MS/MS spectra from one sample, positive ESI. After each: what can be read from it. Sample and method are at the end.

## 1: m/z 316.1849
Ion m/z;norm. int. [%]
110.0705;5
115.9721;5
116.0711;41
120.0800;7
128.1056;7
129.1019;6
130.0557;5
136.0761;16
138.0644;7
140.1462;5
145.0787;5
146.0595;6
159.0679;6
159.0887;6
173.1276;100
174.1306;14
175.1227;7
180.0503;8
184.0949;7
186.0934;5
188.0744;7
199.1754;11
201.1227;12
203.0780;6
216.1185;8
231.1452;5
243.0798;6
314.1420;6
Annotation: Low-mass fragments fit 120.0800 C8H10N+, 116.0711 C5H10NO2+, 110.0705 C5H8N3+. No formula scored well. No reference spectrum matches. tR 104 s.

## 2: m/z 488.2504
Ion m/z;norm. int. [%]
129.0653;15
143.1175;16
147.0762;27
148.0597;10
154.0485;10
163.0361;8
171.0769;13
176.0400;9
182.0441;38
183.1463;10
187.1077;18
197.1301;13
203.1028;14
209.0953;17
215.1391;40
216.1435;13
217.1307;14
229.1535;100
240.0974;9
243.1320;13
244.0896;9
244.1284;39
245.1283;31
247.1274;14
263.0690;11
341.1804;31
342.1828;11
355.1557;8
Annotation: Low-mass fragments fit 129.0653 C5H9N2O2+. No formula scored well. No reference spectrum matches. tR 105 s.

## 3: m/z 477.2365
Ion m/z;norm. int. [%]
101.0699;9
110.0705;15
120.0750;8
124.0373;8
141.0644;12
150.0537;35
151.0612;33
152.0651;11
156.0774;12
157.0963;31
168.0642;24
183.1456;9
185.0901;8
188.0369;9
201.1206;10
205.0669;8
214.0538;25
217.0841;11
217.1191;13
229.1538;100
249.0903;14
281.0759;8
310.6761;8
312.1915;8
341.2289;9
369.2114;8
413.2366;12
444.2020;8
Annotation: Ion C20H37N4O7S+, likely [M+H]+ of C20H36N4O7S; structure open. Confidence 0.81. tR 107 s.
Assigned peaks: 413.2366 C19H33N4O6+ loss of CH4OS; 369.2114 C17H29N4O5+; 341.2289 C14H33N2O7+; 312.1915 C15H26N3O4+; 229.1538 C11H21N2O3+; 217.1191 C9H17N2O4+; 205.0669 C12H13OS+; 188.0369 C7H10NO3S+; 168.0642 C8H10NO3+; 157.0963 C7H13N2O2+; 151.0612 C6H7N4O+; 150.0537 C8H8NO2+; 141.0644 C6H9N2O2+; 110.0705 C5H8N3+; 101.0699 C4H9N2O+

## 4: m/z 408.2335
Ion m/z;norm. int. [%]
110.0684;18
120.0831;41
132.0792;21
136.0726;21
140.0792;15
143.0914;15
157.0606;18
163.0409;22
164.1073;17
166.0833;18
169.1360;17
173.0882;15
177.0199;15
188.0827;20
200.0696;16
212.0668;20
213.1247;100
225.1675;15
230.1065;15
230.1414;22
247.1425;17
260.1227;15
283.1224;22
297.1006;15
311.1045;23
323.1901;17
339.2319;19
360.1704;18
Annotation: Low-mass fragments fit 164.1073 C10H14NO+, 143.0914 C5H11N4O+. No formula scored well. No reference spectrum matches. tR 115 s.

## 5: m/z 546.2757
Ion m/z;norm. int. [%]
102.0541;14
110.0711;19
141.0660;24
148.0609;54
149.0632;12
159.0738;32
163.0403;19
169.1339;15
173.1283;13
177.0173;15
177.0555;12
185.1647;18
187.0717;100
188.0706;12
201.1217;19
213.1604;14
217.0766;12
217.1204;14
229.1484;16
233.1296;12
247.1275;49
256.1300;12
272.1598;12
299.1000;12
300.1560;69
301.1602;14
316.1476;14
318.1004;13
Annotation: Ion C23H40N5O10+, likely [M+H]+ of C23H39N5O10; structure open. A better scan would help confirm this. Confidence 0.77. tR 125 s.
Assigned peaks: 272.1598 C12H22N3O4+; 247.1275 C10H19N2O5+; 213.1604 C11H21N2O2+; 188.0706 C11H10NO2+; 187.0717 C7H11N2O4+; 185.1647 C10H21N2O+; 177.0173 C9H5O4+; 173.1283 C8H17N2O2+; 169.1339 C9H17N2O+; 141.0660 C6H9N2O2+; 110.0711 C5H8N3+; 102.0541 C4H8NO2+

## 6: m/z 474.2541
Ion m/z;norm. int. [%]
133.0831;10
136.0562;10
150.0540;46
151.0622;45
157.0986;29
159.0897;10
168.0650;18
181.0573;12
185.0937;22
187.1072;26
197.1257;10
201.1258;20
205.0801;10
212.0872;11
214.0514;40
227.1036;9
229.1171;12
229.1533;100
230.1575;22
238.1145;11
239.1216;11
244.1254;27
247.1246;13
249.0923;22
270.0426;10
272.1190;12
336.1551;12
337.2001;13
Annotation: Ion formula probably C20H36N5O8+. A better scan would help confirm this. Confidence 0.55. tR 127 s.
Assigned peaks: 272.1190 C6H18N5O7+; 244.1254 C5H18N5O6+; 238.1145 C6H16N5O5+; 229.1533 C11H21N2O3+; 229.1171 C10H17N2O4+; 227.1036 C10H15N2O4+; 212.0872 C5H14N3O6+; 187.1072 C8H15N2O3+; 185.0937 C11H11N3+•; 168.0650 C8H10NO3+; 151.0622 C8H9NO2+•; 150.0540 C8H8NO2+

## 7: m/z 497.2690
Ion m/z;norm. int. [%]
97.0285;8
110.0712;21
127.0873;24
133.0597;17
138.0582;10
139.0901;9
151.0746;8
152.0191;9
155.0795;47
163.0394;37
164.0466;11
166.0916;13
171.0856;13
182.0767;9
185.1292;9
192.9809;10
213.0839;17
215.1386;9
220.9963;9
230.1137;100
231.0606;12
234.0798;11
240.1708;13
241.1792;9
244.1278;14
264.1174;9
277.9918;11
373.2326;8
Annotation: Low-mass fragments fit 127.0873 C6H11N2O+, 97.0285 C5H5O2+. No formula scored well. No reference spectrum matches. tR 131 s.

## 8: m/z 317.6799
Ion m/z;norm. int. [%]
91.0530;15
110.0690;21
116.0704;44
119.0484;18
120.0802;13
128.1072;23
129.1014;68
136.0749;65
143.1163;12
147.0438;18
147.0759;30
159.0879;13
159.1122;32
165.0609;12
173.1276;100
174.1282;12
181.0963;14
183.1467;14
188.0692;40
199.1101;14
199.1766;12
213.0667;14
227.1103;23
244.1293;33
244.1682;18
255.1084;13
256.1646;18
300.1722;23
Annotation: Low-mass fragments fit 116.0704 C5H10NO2+. No formula scored well. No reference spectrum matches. tR 132 s.

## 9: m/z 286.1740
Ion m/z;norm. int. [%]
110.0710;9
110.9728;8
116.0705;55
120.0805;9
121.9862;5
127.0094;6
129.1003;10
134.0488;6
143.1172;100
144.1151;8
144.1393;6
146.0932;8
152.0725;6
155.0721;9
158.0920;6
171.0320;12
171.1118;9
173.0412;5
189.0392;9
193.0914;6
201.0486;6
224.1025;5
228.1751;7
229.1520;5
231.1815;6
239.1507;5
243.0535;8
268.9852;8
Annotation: Low-mass fragments fit 120.0805 C8H10N+, 116.0705 C5H10NO2+. No formula scored well. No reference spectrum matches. tR 134 s.

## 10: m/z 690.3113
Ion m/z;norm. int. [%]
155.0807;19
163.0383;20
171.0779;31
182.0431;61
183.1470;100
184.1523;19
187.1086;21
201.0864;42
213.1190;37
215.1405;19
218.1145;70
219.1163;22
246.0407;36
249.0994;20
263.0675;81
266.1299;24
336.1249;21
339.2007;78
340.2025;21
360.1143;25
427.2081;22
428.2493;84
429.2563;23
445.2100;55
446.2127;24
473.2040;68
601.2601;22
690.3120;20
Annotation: Ion C28H48N7O11S+, likely [M+H]+ of C28H47N7O11S; structure open. Class: Polypeptides. A better scan would help confirm this. Confidence 0.88. tR 140 s.
Assigned peaks: 690.3120 C28H48N7O11S+ (precursor); 601.2601 C25H41N6O9S+ loss of C3H7NO2; 215.1405 C13H17N3+•; 213.1190 C5H17N4O5+; 201.0864 C8H13N2O4+; 182.0431 C6H6N4O3+•; 171.0779 C10H9N3+•; 155.0807 C7H11N2O2+

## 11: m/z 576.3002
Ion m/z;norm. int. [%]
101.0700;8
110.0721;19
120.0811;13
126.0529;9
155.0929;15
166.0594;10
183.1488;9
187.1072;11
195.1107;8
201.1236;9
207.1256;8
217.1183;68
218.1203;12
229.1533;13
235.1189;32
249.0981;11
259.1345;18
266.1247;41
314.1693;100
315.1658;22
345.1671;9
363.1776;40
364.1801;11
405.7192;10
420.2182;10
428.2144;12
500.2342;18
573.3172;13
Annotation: Low-mass fragments fit 120.0811 C8H10N+, 101.0700 C4H9N2O+. No formula scored well. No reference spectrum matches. tR 148 s.

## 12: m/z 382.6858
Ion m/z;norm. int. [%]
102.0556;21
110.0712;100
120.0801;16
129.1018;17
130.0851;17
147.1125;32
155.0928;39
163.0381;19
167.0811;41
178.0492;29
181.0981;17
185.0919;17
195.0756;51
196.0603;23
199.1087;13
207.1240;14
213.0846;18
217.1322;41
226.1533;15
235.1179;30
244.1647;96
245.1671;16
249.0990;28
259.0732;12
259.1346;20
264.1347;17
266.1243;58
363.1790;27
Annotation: Low-mass fragments fit 120.0801 C8H10N+, 102.0556 C4H8NO2+. Commonly read as 120.0801 (phenylalanine immonium), though other structures fit. No formula scored well. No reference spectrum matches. tR 156 s.

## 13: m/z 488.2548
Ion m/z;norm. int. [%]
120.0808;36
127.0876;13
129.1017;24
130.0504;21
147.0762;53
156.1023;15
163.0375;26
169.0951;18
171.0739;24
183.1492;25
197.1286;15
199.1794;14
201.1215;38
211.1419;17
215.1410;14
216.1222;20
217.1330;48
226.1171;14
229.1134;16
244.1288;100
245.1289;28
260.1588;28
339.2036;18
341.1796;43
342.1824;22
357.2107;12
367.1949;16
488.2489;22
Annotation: Low-mass fragments fit 156.1023 C8H14NO2+, 130.0504 C5H8NO3+, 120.0808 C8H10N+. Commonly read as 120.0808 (phenylalanine immonium), though other structures fit. No formula scored well. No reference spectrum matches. tR 158 s.

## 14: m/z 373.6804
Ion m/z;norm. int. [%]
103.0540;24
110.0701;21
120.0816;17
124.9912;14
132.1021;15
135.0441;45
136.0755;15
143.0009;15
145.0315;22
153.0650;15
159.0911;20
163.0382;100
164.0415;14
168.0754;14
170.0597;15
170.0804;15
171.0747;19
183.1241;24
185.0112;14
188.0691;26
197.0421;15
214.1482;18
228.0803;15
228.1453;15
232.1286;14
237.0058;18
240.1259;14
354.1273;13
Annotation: Low-mass fragments fit 159.0911 C10H11N2+, 132.1021 C6H14NO2+, 120.0816 C8H10N+, 103.0540 C8H7+. Commonly read as 159.0911 (tryptophan immonium), 120.0816 (phenylalanine immonium), though other structures fit. No formula scored well. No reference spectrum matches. tR 159 s.

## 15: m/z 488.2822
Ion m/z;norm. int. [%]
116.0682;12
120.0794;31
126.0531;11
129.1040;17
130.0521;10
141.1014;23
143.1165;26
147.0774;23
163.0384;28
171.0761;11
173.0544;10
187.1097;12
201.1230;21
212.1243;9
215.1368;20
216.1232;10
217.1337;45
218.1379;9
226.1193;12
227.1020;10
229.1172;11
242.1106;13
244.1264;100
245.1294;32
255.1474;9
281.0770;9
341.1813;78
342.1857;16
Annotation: Low-mass fragments fit 173.0544 C6H9N2O4+. No formula scored well. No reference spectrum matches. tR 162 s.

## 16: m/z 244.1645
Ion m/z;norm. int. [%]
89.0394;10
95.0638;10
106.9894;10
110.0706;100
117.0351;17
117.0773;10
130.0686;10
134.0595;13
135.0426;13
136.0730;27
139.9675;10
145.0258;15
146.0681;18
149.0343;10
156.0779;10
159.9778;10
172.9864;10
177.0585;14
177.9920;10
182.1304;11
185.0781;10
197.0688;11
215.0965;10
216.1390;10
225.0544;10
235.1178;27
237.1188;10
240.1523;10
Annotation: Low-mass fragments fit 110.0706 C5H8N3+. Commonly read as 110.0706 (histidine immonium), though other structures fit. No formula scored well. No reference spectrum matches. tR 162 s.

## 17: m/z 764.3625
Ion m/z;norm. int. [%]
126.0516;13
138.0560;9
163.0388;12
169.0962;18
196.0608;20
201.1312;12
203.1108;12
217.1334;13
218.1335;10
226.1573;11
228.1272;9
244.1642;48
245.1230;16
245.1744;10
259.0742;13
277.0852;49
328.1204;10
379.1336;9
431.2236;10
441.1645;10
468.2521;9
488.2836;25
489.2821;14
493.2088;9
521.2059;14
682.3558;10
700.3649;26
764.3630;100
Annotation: Ion C35H54N7O10S+, likely [M+H]+ of C35H53N7O10S; structure open. A better scan would help confirm this. Confidence 0.89. tR 163 s.
Assigned peaks: 764.3630 C35H54N7O10S+ (precursor); 521.2059 C24H33N4O7S+; 245.1230 C9H17N4O4+; 244.1642 C11H22N3O3+; 228.1272 C9H18N5S+; 226.1573 C16H20N+; 217.1334 C13H17N2O+; 203.1108 C10H19O2S+; 201.1312 C11H21OS+; 169.0962 C8H13N2O2+

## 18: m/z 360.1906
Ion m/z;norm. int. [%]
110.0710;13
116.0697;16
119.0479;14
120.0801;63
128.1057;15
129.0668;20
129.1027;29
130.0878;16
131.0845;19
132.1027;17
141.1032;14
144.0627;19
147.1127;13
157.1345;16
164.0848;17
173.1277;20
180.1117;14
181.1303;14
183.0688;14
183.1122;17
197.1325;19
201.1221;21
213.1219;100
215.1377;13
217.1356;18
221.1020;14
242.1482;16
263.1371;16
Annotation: Ion formula probably C19H26N3O4+. Confidence 0.56. tR 166 s.
Possible structures for C19H25N3O4 [M+H]+ (probability): Phe-Pro-Pro, NC(Cc1ccccc1)C(=O)N1CCCC1C(=O)N1CCCC1C(=O)O: 34%; Pro-Phe-Pro, O=C(NC(Cc1ccccc1)C(=O)N1CCCC1C(=O)O)C1CCCN1: 3%; not listed: 63%
Assigned peaks: 263.1371 C14H19N2O3+ loss of C5H7NO; 242.1482 C11H20N3O3+; 215.1377 C10H19N2O3+; 213.1219 C10H17N2O3+; 201.1221 C9H17N2O3+; 197.1325 C15H17+; 183.1122 C9H15N2O2+; 180.1117 C9H14N3O+; 173.1277 C8H17N2O2+; 147.1127 C6H15N2O2+; 131.0845 C10H11+; 129.1027 C6H13N2O+; 128.1057 C7H14NO+; 120.0801 C8H10N+; 119.0479 C8H7O+; 116.0697 C5H10NO2+; 110.0710 C5H8N3+

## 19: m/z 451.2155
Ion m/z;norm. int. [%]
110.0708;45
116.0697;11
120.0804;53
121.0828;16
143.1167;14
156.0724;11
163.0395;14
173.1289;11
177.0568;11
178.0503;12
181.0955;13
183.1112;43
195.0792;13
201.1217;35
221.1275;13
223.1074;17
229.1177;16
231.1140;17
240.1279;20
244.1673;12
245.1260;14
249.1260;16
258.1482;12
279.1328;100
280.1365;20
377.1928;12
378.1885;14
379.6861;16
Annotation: Low-mass fragments fit 120.0804 C8H10N+, 116.0697 C5H10NO2+. Commonly read as 120.0804 (phenylalanine immonium), though other structures fit. No formula scored well. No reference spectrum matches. tR 167 s.

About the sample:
Organisms in the study include: Homo sapiens, Rattus norvegicus
Acquired on: maXis
Preparation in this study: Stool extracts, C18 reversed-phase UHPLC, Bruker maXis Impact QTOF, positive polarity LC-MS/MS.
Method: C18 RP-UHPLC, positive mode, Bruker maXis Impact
Material: stool
Study: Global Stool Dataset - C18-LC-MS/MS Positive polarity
